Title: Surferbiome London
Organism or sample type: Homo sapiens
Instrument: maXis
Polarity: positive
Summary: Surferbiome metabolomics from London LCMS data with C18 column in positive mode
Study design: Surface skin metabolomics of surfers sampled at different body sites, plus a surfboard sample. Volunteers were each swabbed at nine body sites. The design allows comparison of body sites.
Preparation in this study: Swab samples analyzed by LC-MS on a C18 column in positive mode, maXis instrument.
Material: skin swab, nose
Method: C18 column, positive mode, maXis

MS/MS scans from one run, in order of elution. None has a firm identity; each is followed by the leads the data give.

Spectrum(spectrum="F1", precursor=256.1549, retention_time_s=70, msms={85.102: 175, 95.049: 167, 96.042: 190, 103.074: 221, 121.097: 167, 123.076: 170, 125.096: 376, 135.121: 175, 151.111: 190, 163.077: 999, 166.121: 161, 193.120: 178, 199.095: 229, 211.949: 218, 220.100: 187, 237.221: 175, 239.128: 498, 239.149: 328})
Ion formula probably C13H22NO4+.

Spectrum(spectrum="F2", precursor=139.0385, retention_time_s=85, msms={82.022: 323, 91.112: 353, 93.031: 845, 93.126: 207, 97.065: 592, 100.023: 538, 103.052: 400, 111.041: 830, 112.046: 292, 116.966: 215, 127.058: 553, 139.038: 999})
Ion formula probably C7H7O3+. A better scan would help confirm this.

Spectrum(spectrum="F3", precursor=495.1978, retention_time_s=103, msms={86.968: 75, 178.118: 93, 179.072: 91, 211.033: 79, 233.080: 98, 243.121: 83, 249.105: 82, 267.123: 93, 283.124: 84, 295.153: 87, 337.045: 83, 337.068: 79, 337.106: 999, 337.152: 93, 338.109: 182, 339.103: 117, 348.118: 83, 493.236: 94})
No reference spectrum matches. No confident formula.
